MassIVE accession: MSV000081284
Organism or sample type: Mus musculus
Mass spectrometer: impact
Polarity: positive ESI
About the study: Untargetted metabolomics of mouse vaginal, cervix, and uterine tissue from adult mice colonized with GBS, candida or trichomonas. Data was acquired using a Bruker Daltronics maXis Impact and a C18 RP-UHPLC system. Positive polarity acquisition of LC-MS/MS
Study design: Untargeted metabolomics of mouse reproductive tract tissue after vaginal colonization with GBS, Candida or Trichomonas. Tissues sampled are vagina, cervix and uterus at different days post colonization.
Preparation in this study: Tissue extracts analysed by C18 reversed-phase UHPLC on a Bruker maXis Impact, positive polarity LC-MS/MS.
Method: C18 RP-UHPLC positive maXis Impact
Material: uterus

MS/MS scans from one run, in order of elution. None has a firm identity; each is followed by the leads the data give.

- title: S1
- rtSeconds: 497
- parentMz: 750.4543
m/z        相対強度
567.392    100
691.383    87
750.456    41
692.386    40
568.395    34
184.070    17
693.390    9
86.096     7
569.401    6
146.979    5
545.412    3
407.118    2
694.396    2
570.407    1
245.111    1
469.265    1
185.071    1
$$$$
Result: Neutral losses: C3H9N to 691.383. Fragments with one fitting formula: 86.096 C5H12N+.

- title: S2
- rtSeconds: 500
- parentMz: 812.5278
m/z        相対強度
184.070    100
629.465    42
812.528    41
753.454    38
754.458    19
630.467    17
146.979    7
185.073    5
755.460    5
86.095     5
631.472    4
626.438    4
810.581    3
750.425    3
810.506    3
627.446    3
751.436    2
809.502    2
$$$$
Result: Neutral losses: C3H9N to 753.454. Peaks explained: 626.438 C31H65NO9P+, 86.095 C5H12N+. Ion formula probably C42H80NNaO10P+. Class: Glycerophospholipids.

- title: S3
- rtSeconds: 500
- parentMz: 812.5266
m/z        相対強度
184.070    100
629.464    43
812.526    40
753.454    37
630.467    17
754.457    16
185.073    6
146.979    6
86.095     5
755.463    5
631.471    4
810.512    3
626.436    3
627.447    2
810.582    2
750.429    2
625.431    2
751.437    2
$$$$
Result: Neutral losses: C3H9N to 753.454. Fragments with one fitting formula: 86.095 C5H12N+.

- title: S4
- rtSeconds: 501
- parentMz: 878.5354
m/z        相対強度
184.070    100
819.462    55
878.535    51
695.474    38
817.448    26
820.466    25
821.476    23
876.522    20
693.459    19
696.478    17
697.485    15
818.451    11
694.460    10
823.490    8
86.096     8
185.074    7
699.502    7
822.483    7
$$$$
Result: Neutral losses: C3H9N to 819.462. Fragments with one fitting formula: 86.096 C5H12N+.

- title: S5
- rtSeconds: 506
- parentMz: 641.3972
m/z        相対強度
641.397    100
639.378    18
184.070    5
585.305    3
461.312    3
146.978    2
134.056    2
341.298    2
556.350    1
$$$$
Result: Ion formula probably C36H58NaO8+. This scan alone may not settle the call.

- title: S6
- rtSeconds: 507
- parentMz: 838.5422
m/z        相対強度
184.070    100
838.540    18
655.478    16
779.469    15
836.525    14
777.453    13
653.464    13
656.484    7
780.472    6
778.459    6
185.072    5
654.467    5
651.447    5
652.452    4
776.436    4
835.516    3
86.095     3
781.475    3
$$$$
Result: Neutral losses: C3H9N to 779.469. Ion formula probably C46H79NO10P+. The selected precursor is its M+2 isotope peak.

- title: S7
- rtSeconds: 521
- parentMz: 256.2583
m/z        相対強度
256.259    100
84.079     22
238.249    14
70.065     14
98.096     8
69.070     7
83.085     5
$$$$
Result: Neutral losses: H2O to 238.249.

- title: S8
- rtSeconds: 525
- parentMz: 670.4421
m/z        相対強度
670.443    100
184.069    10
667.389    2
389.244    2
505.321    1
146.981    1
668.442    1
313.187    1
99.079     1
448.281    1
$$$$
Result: Fragments: 448.281 C22H43NO6P+, 389.244 C20H38O5P+, 99.079 C6H11O+. Ion formula probably C36H65NO8P+.

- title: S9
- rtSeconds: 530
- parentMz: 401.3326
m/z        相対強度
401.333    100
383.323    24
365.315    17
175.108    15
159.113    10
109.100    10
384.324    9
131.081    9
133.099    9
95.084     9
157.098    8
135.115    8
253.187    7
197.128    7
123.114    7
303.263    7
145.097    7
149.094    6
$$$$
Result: Neutral losses: H2O to 383.323. Fragments with one fitting formula: 109.100 C8H13+.

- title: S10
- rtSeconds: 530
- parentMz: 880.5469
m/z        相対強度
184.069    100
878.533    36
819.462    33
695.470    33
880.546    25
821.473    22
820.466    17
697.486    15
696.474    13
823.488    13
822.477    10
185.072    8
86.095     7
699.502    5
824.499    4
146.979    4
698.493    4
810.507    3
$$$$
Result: Neutral losses: C3H9N to 821.473. Fragments with one fitting formula: 86.095 C5H12N+.

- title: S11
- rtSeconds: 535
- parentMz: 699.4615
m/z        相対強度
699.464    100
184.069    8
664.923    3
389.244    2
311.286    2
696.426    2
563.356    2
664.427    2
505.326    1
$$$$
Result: Neutral losses: H2O + NH3 to 664.427. Ion formula probably C37H68N2O8P+. This scan alone may not settle the call.

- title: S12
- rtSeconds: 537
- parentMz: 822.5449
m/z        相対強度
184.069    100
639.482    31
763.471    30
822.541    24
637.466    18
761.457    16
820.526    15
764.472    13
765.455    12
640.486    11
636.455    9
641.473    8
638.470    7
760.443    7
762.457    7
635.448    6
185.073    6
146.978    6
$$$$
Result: Neutral losses: C3H9N to 763.471.

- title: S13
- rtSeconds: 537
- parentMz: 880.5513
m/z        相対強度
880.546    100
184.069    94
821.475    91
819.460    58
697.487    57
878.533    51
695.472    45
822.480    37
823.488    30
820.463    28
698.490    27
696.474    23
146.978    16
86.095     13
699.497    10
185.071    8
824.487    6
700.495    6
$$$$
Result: Neutral losses: C3H9N to 821.475. Fragments with one fitting formula: 86.095 C5H12N+.

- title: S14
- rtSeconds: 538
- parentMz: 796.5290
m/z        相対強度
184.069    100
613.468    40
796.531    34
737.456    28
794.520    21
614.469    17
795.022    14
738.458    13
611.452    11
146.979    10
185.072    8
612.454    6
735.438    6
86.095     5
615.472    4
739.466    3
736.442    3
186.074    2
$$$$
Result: Neutral losses: C3H9N to 737.456. Fragments with one fitting formula: 86.095 C5H12N+.

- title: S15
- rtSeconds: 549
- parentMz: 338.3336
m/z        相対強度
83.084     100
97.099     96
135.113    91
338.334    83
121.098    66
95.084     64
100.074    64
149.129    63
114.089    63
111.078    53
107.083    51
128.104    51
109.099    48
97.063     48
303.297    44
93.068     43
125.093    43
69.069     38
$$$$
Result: Neutral losses: H2O + NH3 to 303.297. Fragments with one fitting formula: 83.084 C6H11+, 69.069 C5H9+.
